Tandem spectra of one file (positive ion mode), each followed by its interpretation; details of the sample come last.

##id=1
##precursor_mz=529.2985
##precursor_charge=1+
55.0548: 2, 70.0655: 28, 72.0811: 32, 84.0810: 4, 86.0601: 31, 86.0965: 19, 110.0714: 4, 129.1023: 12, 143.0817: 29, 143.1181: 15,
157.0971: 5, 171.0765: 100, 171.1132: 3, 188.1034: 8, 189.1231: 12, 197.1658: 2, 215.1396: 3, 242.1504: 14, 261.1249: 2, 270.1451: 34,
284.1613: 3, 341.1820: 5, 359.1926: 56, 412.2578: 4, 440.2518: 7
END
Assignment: C23H41N6O8+; most likely C23H40N6O8 as [M+H]+. No structure assigned. Class: Carboxylic acids and derivatives. Eluted at 3.4 min.
Peak formulas, by exact mass: 70.0655 C4H8N+; 72.0811 C4H10N+; 84.0810 C5H10N+; 86.0601 C4H8NO+; 86.0965 C5H12N+; 110.0714 C5H8N3+; 129.1023 C6H13N2O+; 143.0817 C6H11N2O2+; 143.1181 C7H15N2O+; 157.0971 C7H13N2O2+; 171.0765 C7H11N2O3+; 188.1034 C7H14N3O3+; 189.1231 C8H17N2O3+; 242.1504 C11H20N3O3+; 270.1451 C12H20N3O4+; 341.1820 C15H25N4O5+; 359.1926 C15H27N4O6+; 440.2518 C20H34N5O6+ loss of C3H7NO2

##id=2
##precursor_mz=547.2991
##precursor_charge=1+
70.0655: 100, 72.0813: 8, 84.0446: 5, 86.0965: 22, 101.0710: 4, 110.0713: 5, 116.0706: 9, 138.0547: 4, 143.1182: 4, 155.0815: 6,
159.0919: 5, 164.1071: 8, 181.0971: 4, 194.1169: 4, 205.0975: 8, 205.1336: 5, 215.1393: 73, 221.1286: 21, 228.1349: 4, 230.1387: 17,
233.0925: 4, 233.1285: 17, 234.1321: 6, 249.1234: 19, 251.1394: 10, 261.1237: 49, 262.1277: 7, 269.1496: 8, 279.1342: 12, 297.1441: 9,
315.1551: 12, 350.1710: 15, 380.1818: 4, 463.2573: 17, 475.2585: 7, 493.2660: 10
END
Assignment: Small ions: 164.1071 C10H14NO+, 155.0815 C7H11N2O2+, 116.0706 C5H10NO2+, 86.0965 C5H12N+, 72.0813 C4H10N+, 70.0655 C4H8N+. Tentative formulas, best first: C27H44N2NaO8+ (score 0.20, explains 100%). Eluted at 3.4 min.

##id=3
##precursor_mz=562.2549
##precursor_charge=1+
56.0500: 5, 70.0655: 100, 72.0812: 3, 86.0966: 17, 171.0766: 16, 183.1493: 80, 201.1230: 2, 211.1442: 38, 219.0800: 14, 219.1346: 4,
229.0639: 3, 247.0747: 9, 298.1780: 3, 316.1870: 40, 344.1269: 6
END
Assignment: C23H40N5O9S+; most likely C23H39N5O9S as [M+H]+. No structure assigned. Eluted at 3.5 min.
Peak formulas, by exact mass: 56.0500 C3H6N+; 70.0655 C4H8N+; 86.0966 C5H12N+; 171.0766 C7H11N2O3+; 183.1493 C10H19N2O+; 211.1442 C11H19N2O2+; 316.1870 C14H26N3O5+; 344.1269 C14H22N3O5S+
Ranked candidates for C23H39N5O9S [M+H]+: CSCCC(NC(=O)C(N)CC(=O)O)C(=O)N1CCCC1C(=O)NC(CC(C)C)C(=O)NC(CO)C(=O)O (in silico): 11%; none of these: 89%

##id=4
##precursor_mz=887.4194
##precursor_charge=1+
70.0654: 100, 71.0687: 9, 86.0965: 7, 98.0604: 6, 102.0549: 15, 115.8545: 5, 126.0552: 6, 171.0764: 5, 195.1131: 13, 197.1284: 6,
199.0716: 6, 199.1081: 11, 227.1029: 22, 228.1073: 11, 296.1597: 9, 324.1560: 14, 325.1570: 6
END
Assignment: Best ion formula, uncertain: C46H59N6O12+. Eluted at 3.5 min.
Peak formulas, by exact mass: 70.0654 C4H8N+; 86.0965 C5H12N+; 98.0604 C5H8NO+; 102.0549 C4H8NO2+; 126.0552 C6H8NO2+; 171.0764 C7H11N2O3+; 195.1131 C10H15N2O2+; 197.1284 C10H17N2O2+; 199.0716 C8H11N2O4+; 199.1081 C9H15N2O3+; 227.1029 C10H15N2O4+; 324.1560 C15H22N3O5+

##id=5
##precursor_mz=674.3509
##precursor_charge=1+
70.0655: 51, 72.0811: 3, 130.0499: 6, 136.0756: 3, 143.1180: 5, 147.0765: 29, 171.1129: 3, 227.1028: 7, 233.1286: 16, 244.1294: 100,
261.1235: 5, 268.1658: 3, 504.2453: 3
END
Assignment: Tentatively CC(N)C(=O)NC(C(=O)N1CCCC1C(=O)NC(Cc1ccc(O)cc1)C(=O)N1CCCC1C(=O)NC(CCC(N)=O)C(=O)O)C(C)C or a related isomer (C32H47N7O9, [M+H]+). Eluted at 3.6 min.
Peak formulas, by exact mass: 70.0655 C4H8N+; 130.0499 C5H8NO3+; 143.1180 C7H15N2O+; 147.0765 C5H11N2O3+; 227.1028 C10H15N2O4+; 233.1286 C13H17N2O2+; 244.1294 C10H18N3O4+; 261.1235 C14H17N2O3+
Ranked candidates for C32H47N7O9 [M+H]+: CC(N)C(=O)NC(C(=O)N1CCCC1C(=O)NC(Cc1ccc(O)cc1)C(=O)N1CCCC1C(=O)NC(CCC(N)=O)C(=O)O)C(C)C: 56%; none of these: 44%

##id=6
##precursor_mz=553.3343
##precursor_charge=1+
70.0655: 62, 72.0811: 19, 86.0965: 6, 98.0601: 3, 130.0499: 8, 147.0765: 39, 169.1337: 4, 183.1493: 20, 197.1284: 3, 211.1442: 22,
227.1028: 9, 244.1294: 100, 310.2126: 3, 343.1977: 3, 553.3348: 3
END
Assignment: Tentatively CC(C)CC(N)C(=O)N1CCCC1C(=O)NC(C(=O)N1CCCC1C(=O)NC(CCC(N)=O)C(=O)O)C(C)C or a related isomer (C26H44N6O7, [M+H]+). Eluted at 3.6 min.
Peak formulas, by exact mass: 70.0655 C4H8N+; 72.0811 C4H10N+; 86.0965 C5H12N+; 130.0499 C5H8NO3+; 147.0765 C5H11N2O3+; 183.1493 C10H19N2O+; 211.1442 C11H19N2O2+; 227.1028 C10H15N2O4+; 244.1294 C10H18N3O4+; 553.3348 precursor
Ranked candidates for C26H44N6O7 [M+H]+: CC(C)CC(N)C(=O)N1CCCC1C(=O)NC(C(=O)N1CCCC1C(=O)NC(CCC(N)=O)C(=O)O)C(C)C: 55%; none of these: 45%

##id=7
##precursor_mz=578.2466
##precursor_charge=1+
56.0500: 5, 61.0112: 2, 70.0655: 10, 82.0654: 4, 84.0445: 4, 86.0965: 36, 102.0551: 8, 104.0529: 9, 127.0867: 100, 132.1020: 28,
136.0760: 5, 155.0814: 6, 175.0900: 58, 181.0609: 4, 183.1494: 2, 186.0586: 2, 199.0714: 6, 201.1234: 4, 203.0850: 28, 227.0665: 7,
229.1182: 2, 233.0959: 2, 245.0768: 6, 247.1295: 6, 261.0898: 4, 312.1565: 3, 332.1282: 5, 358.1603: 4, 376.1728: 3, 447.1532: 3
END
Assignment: C23H40N5O10S+; most likely C23H39N5O10S as [M+H]+. No structure assigned. This scan alone may not settle the call. Eluted at 3.6 min.
Peak formulas, by exact mass: 56.0500 C3H6N+; 70.0655 C4H8N+; 82.0654 C5H8N+; 84.0445 C4H6NO+; 86.0965 C5H12N+; 102.0551 C4H8NO2+; 104.0529 C4H10NS+; 127.0867 C6H11N2O+; 132.1020 C6H14NO2+; 136.0760 C8H10NO+; 155.0814 C7H11N2O2+; 175.0900 C7H15N2OS+; 181.0609 C8H9N2O3+; 199.0714 C8H11N2O4+; 201.1234 C9H17N2O3+; 227.0665 C9H11N2O5+; 245.0768 C9H13N2O6+; 247.1295 C10H19N2O5+; 332.1282 C13H22N3O5S+

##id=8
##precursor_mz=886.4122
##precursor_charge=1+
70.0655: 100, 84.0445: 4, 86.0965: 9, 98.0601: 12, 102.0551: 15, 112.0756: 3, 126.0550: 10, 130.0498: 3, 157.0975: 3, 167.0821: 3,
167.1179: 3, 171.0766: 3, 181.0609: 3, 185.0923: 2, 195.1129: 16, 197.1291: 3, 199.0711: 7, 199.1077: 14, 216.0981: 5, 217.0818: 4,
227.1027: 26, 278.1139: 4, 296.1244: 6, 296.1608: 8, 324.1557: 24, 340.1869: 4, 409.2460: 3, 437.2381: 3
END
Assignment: Small ions: 126.0550 C6H8NO2+, 102.0551 C4H8NO2+, 98.0601 C5H8NO+, 86.0965 C5H12N+, 70.0655 C4H8N+. Eluted at 3.6 min.

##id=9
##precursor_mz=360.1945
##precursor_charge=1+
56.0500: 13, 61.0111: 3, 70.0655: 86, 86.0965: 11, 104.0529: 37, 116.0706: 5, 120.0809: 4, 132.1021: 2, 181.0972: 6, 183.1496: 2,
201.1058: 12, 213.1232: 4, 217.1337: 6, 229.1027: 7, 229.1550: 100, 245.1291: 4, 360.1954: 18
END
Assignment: C16H30N3O4S+; most likely C16H29N3O4S as [M+H]+. No structure assigned. Class: Carboxylic acids and derivatives. Eluted at 3.6 min.
Peak formulas, by exact mass: 56.0500 C3H6N+; 70.0655 C4H8N+; 86.0965 C5H12N+; 104.0529 C4H10NS+; 116.0706 C5H10NO2+; 181.0972 C9H13N2O2+; 201.1058 C9H17N2OS+; 217.1337 C13H17N2O+; 229.1550 C11H21N2O3+; 245.1291 C14H17N2O2+; 360.1954 precursor
Ranked candidates for C16H29N3O4S [M+H]+: Met-Pro-Leu, CSCCC(N)C(=O)N1CCCC1C(=O)NC(CC(C)C)C(=O)O: 20%; Met-Pro-Ile, CCC(C)C(NC(=O)C1CCCN1C(=O)C(N)CCSC)C(=O)O: 17%; none of these: 63%

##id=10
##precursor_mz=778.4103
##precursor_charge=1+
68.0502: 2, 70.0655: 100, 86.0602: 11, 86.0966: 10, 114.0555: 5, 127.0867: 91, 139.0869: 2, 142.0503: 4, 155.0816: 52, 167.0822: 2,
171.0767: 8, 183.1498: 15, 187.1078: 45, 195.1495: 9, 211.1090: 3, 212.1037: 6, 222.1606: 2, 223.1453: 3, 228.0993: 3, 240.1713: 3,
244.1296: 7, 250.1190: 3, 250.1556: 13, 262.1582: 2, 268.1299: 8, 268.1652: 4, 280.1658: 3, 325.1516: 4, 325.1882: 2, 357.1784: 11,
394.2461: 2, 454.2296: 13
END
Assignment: C35H56N9O11+; most likely C35H55N9O11 as [M+H]+. No structure assigned. Class: Polypeptides. Eluted at 3.6 min.
Peak formulas, by exact mass: 70.0655 C4H8N+; 86.0602 C4H8NO+; 86.0966 C5H12N+; 114.0555 C5H8NO2+; 127.0867 C6H11N2O+; 155.0816 C7H11N2O2+; 171.0767 C7H11N2O3+; 183.1498 C10H19N2O+; 187.1078 C8H15N2O3+; 195.1495 C11H19N2O+; 212.1037 C9H14N3O3+; 244.1296 C10H18N3O4+; 250.1556 C13H20N3O2+
Ranked candidates for C35H55N9O11 [M+H]+: CC(C)CC(NC(=O)C1CCCN1C(=O)CN)C(=O)NCC(=O)N1CCCC1C(=O)N1CC(O)CC1C(=O)NCC(=O)N1CCCC1C(=O)NC(C)C(=O)O (in silico): 11%; none of these: 89%

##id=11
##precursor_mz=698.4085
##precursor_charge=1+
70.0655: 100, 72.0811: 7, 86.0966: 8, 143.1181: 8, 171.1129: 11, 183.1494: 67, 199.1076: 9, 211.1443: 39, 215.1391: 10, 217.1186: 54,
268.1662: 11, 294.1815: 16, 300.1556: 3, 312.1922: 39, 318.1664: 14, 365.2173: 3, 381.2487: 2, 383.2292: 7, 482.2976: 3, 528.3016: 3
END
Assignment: C32H56N7O10+; most likely C32H55N7O10 as [M+H]+. No structure assigned. Eluted at 3.7 min.
Peak formulas, by exact mass: 70.0655 C4H8N+; 72.0811 C4H10N+; 86.0966 C5H12N+; 143.1181 C7H15N2O+; 171.1129 C8H15N2O2+; 183.1494 C10H19N2O+; 199.1076 C9H15N2O3+; 211.1443 C11H19N2O2+; 215.1391 C10H19N2O3+; 217.1186 C9H17N2O4+; 268.1662 C13H22N3O3+; 294.1815 C15H24N3O3+

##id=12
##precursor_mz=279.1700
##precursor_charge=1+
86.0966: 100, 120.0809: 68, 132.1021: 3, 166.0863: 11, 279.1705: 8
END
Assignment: Tentatively H-Leu-Phe-OH, CC(C)CC(N)C(=O)NC(Cc1ccccc1)C(=O)O or a related isomer (C15H22N2O3, [M+H]+). Eluted at 3.7 min.
Peak formulas, by exact mass: 86.0966 C5H12N+; 120.0809 C8H10N+; 166.0863 C9H12NO2+; 279.1705 precursor
Ranked candidates for C15H22N2O3 [M+H]+: H-Leu-Phe-OH, CC(C)CC(N)C(=O)NC(Cc1ccccc1)C(=O)O: 53%; H-Ile-Phe, CCC(C)C(N)C(=O)NC(Cc1ccccc1)C(=O)O: 6%; none of these: 41%

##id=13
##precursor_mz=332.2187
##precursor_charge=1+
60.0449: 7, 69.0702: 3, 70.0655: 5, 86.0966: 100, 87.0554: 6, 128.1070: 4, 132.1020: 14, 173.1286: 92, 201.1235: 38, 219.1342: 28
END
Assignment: Tentatively Leu-Ser-Ile, CCC(C)C(NC(=O)C(CO)NC(=O)C(N)CC(C)C)C(=O)O or a related isomer (C15H29N3O5, [M+H]+). Eluted at 3.7 min.
Peak formulas, by exact mass: 60.0449 C2H6NO+; 70.0655 C4H8N+; 86.0966 C5H12N+; 87.0554 C3H7N2O+; 132.1020 C6H14NO2+; 173.1286 C8H17N2O2+; 201.1235 C9H17N2O3+; 219.1342 C9H19N2O4+
Ranked candidates for C15H29N3O5 [M+H]+: Ile-Ser-Ile, CCC(C)C(N)C(=O)NC(CO)C(=O)NC(C(=O)O)C(C)CC: 11%; Leu-Ser-Leu, CC(C)CC(N)C(=O)NC(CO)C(=O)NC(CC(C)C)C(=O)O: 6%; Ile-Ser-Leu, CCC(C)C(N)C(=O)NC(CO)C(=O)NC(CC(C)C)C(=O)O: 4%; Leu-Ser-Ile, CCC(C)C(NC(=O)C(CO)NC(=O)C(N)CC(C)C)C(=O)O: 4%; none of these: 75%

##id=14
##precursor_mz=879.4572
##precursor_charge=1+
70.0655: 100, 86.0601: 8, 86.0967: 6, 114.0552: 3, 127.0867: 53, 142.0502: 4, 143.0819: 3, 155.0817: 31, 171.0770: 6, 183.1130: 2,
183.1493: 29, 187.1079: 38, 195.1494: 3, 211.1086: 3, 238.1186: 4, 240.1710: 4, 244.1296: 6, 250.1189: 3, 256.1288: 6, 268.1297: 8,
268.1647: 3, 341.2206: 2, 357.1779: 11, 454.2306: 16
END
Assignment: Best ion formula, uncertain: C39H63N10O13+. Eluted at 3.7 min.
Peak formulas, by exact mass: 70.0655 C4H8N+; 86.0601 C4H8NO+; 86.0967 C5H12N+; 127.0867 C6H11N2O+; 142.0502 C6H8NO3+; 155.0817 C7H11N2O2+; 171.0770 C7H11N2O3+; 183.1493 C10H19N2O+; 187.1079 C8H15N2O3+; 238.1186 C11H16N3O3+; 240.1710 C12H22N3O2+; 244.1296 C10H18N3O4+; 256.1288 C11H18N3O4+

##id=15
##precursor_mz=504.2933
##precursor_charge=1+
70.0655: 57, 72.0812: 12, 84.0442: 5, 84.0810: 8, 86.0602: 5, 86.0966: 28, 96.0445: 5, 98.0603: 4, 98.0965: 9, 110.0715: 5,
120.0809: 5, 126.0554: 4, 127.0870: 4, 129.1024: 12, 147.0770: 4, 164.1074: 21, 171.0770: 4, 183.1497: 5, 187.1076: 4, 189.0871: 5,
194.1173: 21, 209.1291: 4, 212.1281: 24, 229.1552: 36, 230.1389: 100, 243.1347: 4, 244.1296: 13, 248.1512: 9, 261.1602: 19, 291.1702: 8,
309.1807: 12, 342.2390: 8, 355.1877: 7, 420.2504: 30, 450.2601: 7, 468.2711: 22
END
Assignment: Neutral losses: 2 H2O to 468.2711. Small ions: 164.1074 C10H14NO+, 129.1024 C6H13N2O+, 120.0809 C8H10N+, 110.0715 C5H8N3+, 98.0965 C6H12N+, 86.0966 C5H12N+, 84.0810 C5H10N+, 72.0812 C4H10N+, 70.0655 C4H8N+. Eluted at 3.7 min.

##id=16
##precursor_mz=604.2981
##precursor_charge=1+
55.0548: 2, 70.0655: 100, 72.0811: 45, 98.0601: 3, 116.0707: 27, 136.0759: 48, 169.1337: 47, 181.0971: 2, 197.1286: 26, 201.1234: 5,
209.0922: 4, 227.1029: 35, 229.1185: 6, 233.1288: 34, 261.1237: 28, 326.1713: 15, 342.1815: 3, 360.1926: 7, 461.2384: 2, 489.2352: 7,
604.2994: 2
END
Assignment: Likely beta-casochemotide-1, CC(C)C(NC(=O)C1CCCN1C(=O)C(N)Cc1ccc(O)cc1)C(=O)NC(CCC(=O)O)C(=O)N1CCCC1C(=O)O or a close isomer (C29H41N5O9, [M+H]+). Class: Polypeptides. Eluted at 3.8 min.
Peak formulas, by exact mass: 70.0655 C4H8N+; 72.0811 C4H10N+; 116.0707 C5H10NO2+; 136.0759 C8H10NO+; 169.1337 C9H17N2O+; 197.1286 C10H17N2O2+; 201.1234 C9H17N2O3+; 227.1029 C10H15N2O4+; 229.1185 C10H17N2O4+; 233.1288 C13H17N2O2+; 261.1237 C14H17N2O3+; 326.1713 C15H24N3O5+; 360.1926 C19H26N3O4+; 489.2352 C24H33N4O7+; 604.2994 precursor
Ranked candidates for C29H41N5O9 [M+H]+: beta-casochemotide-1, CC(C)C(NC(=O)C1CCCN1C(=O)C(N)Cc1ccc(O)cc1)C(=O)NC(CCC(=O)O)C(=O)N1CCCC1C(=O)O: 77%; none of these: 23%

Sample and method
Organism or sample type: Bacteroides thetaiotaomicron
Acquired on: Q Exactive
Preparation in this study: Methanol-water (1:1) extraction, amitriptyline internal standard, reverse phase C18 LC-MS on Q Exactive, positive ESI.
Sample metadata: dose: 20 uL; extract: methanol-water (1:1); strain: VPI-5482; medium: diluted BHI; treatment: IQ; material: culture supernatant; time: 6 h; method: C18 reverse phase, positive ESI, Q Exactive; setting: anaerobic
Dataset: Bacteroides thetaiotaomicron
Accession: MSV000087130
